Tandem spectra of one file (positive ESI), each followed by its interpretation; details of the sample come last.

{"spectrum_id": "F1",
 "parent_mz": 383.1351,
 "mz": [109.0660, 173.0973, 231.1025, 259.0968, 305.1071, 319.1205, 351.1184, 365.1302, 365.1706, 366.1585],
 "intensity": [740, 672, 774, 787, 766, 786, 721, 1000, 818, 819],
 "assignment": ["C7H9O+", "C12H13O+", "C14H15O3+", "", "", "C17H19O6+ (CH2O2 + H2O lost)", "", "", "", ""]}
Assignment: Likely formula C18H22O9 ([M+H]+, ion C18H23O9+). Estimated probability 0.91. RT 279 s.

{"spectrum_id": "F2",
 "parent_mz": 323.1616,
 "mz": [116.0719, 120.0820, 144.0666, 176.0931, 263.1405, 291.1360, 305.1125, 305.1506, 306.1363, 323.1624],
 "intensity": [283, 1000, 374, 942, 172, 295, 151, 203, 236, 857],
 "assignment": ["C5H10NO2+", "C8H10N+", "C6H10NO3+", "C7H14NO4+", "C14H19N2O3+ (C2H4O2 lost)", "C15H19N2O4+ (CH4O lost)", "", "C16H21N2O4+ (H2O lost)", "C16H20NO5+ (NH3 lost)", "precursor"]}
Assignment: [M+H]+ of C16H22N2O5; a weak lead is COC(=O)CCC(NC(=O)C(N)Cc1ccccc1)C(=O)OC or something close to it. Estimated probability 0.68. RT 262 s.
Structure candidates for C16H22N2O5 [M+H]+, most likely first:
  COC(=O)CCC(NC(=O)C(N)Cc1ccccc1)C(=O)OC (0.68)
  something else (0.32)

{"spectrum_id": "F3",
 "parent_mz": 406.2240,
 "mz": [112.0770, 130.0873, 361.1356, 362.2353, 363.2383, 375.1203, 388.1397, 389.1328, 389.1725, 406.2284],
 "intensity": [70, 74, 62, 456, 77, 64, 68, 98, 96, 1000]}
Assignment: Neutral losses: CO2 to 362.2353. Fragments with one fitting formula: 130.0873 C6H12NO2+, 112.0770 C6H10NO+. Ranked ion formulas (unconfirmed): C22H32NO6+ (57% of fragment height). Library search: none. RT 267 s.

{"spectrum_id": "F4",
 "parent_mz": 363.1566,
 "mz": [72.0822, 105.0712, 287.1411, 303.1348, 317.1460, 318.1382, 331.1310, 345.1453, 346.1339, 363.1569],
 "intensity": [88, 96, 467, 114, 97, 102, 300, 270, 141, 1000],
 "assignment": ["C4H10N+", "C8H9+", "C16H19N2O3+ (C2H4O3 lost)", "C16H19N2O4+ (C2H4O2 lost)", "", "", "C17H19N2O5+ (CH4O lost)", "", "", "precursor"]}
Assignment: Best ion formula, uncertain: C18H23N2O6+. A better scan would help confirm this. Estimated probability 0.68. RT 264 s.

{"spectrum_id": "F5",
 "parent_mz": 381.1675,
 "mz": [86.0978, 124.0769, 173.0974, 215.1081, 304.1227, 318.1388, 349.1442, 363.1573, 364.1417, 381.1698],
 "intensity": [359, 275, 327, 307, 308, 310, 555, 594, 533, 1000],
 "assignment": ["C5H12N+", "C7H10NO+", "C12H13O+", "C14H15O2+", "", "", "", "C18H23N2O6+ (H2O lost)", "C18H22NO7+ (NH3 lost)", "precursor"]}
Assignment: The ion is C18H25N2O7+. A better scan would help confirm this. Estimated probability 0.93. RT 265 s.

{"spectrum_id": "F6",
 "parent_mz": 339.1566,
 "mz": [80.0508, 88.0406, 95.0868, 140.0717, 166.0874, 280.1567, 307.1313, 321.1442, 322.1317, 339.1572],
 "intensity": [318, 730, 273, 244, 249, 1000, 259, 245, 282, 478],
 "assignment": ["C5H6N+", "C3H6NO2+", "C7H11+", "C7H10NO2+", "C9H12NO2+", "C15H22NO4+ (CHNO2 lost)", "C15H19N2O5+ (CH4O lost)", "", "C16H20NO6+ (NH3 lost)", "precursor"]}
Assignment: Best ion formula, uncertain: C16H23N2O6+. Estimated probability 0.75. RT 271 s.

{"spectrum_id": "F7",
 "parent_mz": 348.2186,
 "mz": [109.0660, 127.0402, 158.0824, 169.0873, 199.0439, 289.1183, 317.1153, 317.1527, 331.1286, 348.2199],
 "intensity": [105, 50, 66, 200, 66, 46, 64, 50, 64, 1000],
 "assignment": ["C7H9O+", "C6H7O3+", "C7H12NO3+", "C9H13O3+", "", "", "", "", "", "precursor"]}
Assignment: Best ion formula, uncertain: C20H30NO4+. Estimated probability 0.84. RT 274 s.

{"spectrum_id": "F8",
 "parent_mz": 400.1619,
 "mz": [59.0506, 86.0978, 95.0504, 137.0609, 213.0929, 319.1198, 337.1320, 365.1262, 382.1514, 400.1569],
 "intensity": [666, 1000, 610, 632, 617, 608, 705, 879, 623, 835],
 "assignment": ["C3H7O+", "", "C6H7O+", "C8H9O2+", "C14H13O2+", "C17H19O6+ (CH7NO3 lost)", "C17H21O7+ (CH5NO2 lost)", "C18H21O8+ (H2O + NH3 lost)", "C18H24NO8+ (H2O lost)", ""]}
Assignment: Best ion formula, uncertain: C18H26NO9+. Estimated probability 0.84. RT 264 s.

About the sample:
Listed for the study as a whole: Synechococcus, environmental samples
Acquired on: Q Exactive
Sample metadata: method: Pos mode, MS2; material: marine DOM
Study: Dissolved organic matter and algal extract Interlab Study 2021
